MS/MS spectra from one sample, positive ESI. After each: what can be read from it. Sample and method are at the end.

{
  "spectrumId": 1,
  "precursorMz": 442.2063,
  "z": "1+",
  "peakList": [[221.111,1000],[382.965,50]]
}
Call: Reads as siloxane background ion. This scan alone may not settle the call. tR 904 s. Energy setting: 35.

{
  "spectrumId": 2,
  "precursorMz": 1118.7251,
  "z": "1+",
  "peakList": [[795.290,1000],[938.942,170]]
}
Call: Tentative composition C60H96N9O11+. Another ion of the same compound would help confirm this. Much of the strong signal is not assigned to this ion. tR 908 s. Energy setting: 35.

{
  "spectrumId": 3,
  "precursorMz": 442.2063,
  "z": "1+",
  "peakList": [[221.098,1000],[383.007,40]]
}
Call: Reads as siloxane background ion. This scan alone may not settle the call. tR 902 s. Energy setting: 35.

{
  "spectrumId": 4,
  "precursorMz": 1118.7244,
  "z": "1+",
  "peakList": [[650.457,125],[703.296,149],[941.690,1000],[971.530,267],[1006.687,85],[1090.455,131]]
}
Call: Tentative composition C60H96N9O11+. Another ion of the same compound would help confirm this. tR 917 s. Energy setting: 35.

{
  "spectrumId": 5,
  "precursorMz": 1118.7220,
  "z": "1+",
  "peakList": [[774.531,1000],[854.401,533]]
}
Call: Tentative composition C60H96N9O11+. Another ion of the same compound would help confirm this. tR 948 s. Energy setting: 35.

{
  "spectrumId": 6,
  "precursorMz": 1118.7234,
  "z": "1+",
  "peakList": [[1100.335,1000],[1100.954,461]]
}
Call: Tentative composition C60H96N9O11+. Another ion of the same compound would help confirm this. Much of the strong signal is not assigned to this ion. tR 923 s. Energy setting: 35.

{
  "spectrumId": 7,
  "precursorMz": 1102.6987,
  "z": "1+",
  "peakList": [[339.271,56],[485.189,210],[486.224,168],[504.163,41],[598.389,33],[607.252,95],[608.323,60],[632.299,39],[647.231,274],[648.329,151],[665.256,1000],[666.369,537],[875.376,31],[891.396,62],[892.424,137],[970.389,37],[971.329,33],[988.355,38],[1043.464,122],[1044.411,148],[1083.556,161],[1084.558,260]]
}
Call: Tentatively Aureobasidin A, CCC(C)C1NC(=O)C2CCCN2C(=O)C(Cc2ccccc2)N(C)C(=O)C(Cc2ccccc2)NC(=O)C(C(C)C)N(C)C(=O)C(C(C)CC)OC(=O)C(C(C)(C)O)N(C)C(=O)C(CC(C)C)NC(=O)C(C(C)C)N(C)C1=O or a related isomer (C60H92N8O11, [M+H]+). The selected precursor is its M+1 isotope peak. tR 954 s. Energy setting: 35.

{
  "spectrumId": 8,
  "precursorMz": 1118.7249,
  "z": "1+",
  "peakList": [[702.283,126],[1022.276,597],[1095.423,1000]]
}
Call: Tentative composition C60H96N9O11+. Another ion of the same compound would help confirm this. Much of the strong signal is not assigned to this ion. tR 929 s. Energy setting: 35.

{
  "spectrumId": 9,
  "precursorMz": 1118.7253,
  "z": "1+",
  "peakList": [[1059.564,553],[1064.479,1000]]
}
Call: Tentative composition C60H96N9O11+. Another ion of the same compound would help confirm this. Much of the strong signal is not assigned to this ion. tR 950 s. Energy setting: 35.

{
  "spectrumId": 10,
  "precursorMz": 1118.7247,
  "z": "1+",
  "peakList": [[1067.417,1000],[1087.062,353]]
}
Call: Tentative composition C60H96N9O11+. Another ion of the same compound would help confirm this. Much of the strong signal is not assigned to this ion. tR 942 s. Energy setting: 35.

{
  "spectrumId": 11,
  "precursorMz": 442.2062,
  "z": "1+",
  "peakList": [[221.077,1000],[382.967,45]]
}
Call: Reads as siloxane background ion. This scan alone may not settle the call. tR 907 s. Energy setting: 35.

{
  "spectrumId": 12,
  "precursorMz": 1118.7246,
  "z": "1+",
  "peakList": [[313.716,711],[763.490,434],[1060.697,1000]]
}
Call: Tentative composition C60H96N9O11+. Another ion of the same compound would help confirm this. tR 900 s. Energy setting: 35.

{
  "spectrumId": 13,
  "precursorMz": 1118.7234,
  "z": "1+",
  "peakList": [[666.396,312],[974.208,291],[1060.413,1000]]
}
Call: Tentative composition C60H96N9O11+. Another ion of the same compound would help confirm this. Much of the strong signal is not assigned to this ion. tR 926 s. Energy setting: 35.

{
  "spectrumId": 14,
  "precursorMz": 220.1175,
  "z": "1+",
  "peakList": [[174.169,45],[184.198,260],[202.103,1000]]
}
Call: The ion is C9H18NO5+. This scan alone may not settle the call. Much of the strong signal is not assigned to this ion. tR 907 s. Energy setting: 35.

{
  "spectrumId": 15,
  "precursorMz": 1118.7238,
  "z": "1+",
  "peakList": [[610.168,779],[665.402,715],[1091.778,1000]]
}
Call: Tentative composition C60H96N9O11+. Another ion of the same compound would help confirm this. Much of the strong signal is not assigned to this ion. tR 912 s. Energy setting: 35.

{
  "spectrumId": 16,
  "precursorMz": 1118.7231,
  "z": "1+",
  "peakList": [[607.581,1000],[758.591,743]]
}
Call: Tentative composition C60H96N9O11+. Another ion of the same compound would help confirm this. Much of the strong signal is not assigned to this ion. tR 940 s. Energy setting: 35.

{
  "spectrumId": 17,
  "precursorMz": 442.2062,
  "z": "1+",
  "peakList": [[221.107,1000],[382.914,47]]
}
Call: Reads as siloxane background ion. This scan alone may not settle the call. tR 909 s. Energy setting: 35.

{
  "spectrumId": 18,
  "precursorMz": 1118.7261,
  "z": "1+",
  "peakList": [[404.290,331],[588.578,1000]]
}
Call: Tentative composition C60H96N9O11+. Another ion of the same compound would help confirm this. Much of the strong signal is not assigned to this ion. tR 904 s. Energy setting: 35.

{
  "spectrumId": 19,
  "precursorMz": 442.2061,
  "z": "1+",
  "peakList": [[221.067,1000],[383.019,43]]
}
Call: Reads as siloxane background ion. This scan alone may not settle the call. tR 905 s. Energy setting: 35.

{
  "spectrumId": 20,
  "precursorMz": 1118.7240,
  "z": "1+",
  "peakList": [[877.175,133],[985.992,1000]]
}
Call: Tentative composition C60H96N9O11+. Another ion of the same compound would help confirm this. Much of the strong signal is not assigned to this ion. tR 902 s. Energy setting: 35.

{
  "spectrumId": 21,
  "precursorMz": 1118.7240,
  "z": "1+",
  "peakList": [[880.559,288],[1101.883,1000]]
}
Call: Tentative composition C60H96N9O11+. Another ion of the same compound would help confirm this. Much of the strong signal is not assigned to this ion. tR 933 s. Energy setting: 35.

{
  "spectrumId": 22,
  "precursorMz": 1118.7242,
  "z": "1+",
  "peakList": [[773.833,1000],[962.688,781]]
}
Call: Tentative composition C60H96N9O11+. Another ion of the same compound would help confirm this. Much of the strong signal is not assigned to this ion. tR 935 s. Energy setting: 35.

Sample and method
Species named by the depositors: Brassica oleracea var. capitata
Acquired on: LTQ-FT (Thermo Fisher Scientific)
Run details: cultivar: Kanroku; tissue: leaf; organism: Brassica oleracea var. capitata
Project: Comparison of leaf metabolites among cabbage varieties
